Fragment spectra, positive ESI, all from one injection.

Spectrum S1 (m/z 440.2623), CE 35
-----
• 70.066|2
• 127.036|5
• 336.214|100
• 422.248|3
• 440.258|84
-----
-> Tentative formulas, best first: C21H39NNaO7+ (75% of fragment height). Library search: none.

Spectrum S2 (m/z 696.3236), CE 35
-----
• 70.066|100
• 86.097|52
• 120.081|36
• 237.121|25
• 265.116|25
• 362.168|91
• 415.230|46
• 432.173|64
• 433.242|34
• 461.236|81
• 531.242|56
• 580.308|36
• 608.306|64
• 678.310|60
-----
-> Small ions: 120.081 C8H10N+, 86.097 C5H12N+. Often a marker: 120.081 (phenylalanine immonium), 86.097 (leucine or isoleucine immonium); isomers are possible. No confident formula. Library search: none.

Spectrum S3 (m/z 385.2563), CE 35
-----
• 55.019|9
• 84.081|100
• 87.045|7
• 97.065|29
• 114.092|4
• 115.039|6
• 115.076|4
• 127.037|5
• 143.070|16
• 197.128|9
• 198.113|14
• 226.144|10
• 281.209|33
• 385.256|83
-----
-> Small ions: 143.070 C7H11O3+, 115.039 C5H7O3+, 97.065 C6H9O+, 87.045 C4H7O2+, 84.081 C5H10N+. Often a marker: 84.081 (lysine or pipecolate immonium); isomers are possible. No confident formula. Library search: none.

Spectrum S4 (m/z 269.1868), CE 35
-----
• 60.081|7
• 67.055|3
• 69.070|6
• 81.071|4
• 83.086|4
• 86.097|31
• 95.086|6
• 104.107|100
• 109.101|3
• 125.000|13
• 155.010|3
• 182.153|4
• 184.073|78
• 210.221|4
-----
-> Small ions: 104.107 C5H14NO+, 95.086 C7H11+, 86.097 C5H12N+. Often a marker: 104.107 (choline); isomers are possible. No confident formula. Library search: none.

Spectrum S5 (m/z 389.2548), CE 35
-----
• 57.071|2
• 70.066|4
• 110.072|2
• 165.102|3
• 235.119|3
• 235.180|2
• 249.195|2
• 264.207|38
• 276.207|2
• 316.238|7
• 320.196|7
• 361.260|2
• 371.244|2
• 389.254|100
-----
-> Tentative formulas, best first: C21H33N4O3+ (71% of fragment height). Top candidate: [M+H]+ of C21H32N4O3. Under C21H33N4O3+: fragment formulas: 371.244 C21H31N4O2+, 361.260 C20H33N4O2+, 320.196 C17H26N3O3+, 276.207 C16H26N3O+, 264.207 C15H26N3O+, 235.119 C11H15N4O2+, 165.102 C9H13N2O+, 110.072 C5H8N3+, 70.066 C4H8N+, 57.071 C4H9+. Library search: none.

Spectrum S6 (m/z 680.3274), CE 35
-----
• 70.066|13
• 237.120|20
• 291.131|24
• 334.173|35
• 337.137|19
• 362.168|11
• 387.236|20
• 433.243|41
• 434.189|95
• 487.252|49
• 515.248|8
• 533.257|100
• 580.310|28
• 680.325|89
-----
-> Small ions: 70.066 C4H8N+. No confident formula. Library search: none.

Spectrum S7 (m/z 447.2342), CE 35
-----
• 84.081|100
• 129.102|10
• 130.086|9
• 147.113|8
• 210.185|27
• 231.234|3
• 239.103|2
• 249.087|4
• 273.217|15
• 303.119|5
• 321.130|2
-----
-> Small ions: 147.113 C6H15N2O2+, 130.086 C6H12NO2+, 129.102 C6H13N2O+, 84.081 C5H10N+. Often a marker: 84.081 (lysine or pipecolate immonium); isomers are possible. Tentative formulas, best first: C20H35N2O9+ (80% of fragment height). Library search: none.

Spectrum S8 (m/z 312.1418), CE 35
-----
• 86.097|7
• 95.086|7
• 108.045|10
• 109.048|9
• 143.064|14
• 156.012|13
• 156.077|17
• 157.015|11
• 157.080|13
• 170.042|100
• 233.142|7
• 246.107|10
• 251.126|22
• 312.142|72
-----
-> Small ions: 156.077 C6H10N3O2+, 108.045 C6H6NO+, 95.086 C7H11+. No confident formula. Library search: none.

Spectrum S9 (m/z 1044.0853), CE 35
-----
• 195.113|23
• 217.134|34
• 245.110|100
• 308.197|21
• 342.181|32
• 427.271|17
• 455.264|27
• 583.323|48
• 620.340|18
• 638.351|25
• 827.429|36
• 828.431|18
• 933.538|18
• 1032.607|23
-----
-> No confident formula. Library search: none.

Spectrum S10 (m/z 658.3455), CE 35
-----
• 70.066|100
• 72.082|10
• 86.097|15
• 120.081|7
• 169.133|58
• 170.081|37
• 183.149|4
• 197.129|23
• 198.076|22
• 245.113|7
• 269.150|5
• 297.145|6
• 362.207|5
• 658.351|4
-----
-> Small ions: 169.133 C9H17N2O+, 120.081 C8H10N+. No confident formula. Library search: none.

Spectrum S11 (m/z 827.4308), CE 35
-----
• 70.066|100 C4H8N+
• 86.097|18 C5H12N+
• 98.061|27 C5H8NO+
• 120.081|80 C8H10N+
• 126.055|27 C6H8NO2+
• 195.113|16 C10H15N2O2+
• 217.134|63 C13H17N2O+
• 245.131|50
• 342.181|33 C19H24N3O3+
• 358.212|14 C20H28N3O3+
• 427.270|23
• 455.265|26
• 472.292|13
• 583.323|17
-----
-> Ion C40H59N8O11+, likely [M+H]+ of C40H58N8O11; structure open.

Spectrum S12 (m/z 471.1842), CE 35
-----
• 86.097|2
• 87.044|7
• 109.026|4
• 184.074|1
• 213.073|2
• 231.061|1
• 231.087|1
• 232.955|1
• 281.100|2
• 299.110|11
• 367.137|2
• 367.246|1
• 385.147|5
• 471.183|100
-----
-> Small ions: 87.044 C4H7O2+, 86.097 C5H12N+. No confident formula. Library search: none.

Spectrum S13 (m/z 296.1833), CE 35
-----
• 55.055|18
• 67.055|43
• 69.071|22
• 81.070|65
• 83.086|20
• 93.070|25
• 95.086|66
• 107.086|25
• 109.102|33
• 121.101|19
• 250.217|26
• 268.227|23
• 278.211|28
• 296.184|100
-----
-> Small ions: 109.102 C8H13+, 95.086 C7H11+, 93.070 C7H9+. No confident formula. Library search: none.

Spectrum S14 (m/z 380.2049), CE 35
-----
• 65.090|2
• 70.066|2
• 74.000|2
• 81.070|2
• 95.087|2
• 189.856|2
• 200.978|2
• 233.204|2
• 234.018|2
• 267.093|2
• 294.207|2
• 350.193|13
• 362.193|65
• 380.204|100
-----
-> Tentative formulas, best first: C18H31NNaO6+ (42% of fragment height). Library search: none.

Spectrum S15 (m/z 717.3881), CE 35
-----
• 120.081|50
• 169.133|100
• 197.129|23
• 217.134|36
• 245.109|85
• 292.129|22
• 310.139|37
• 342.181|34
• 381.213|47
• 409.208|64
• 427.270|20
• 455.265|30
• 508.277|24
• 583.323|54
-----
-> Small ions: 169.133 C9H17N2O+, 120.081 C8H10N+. Often a marker: 120.081 (phenylalanine immonium); isomers are possible. No confident formula. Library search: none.
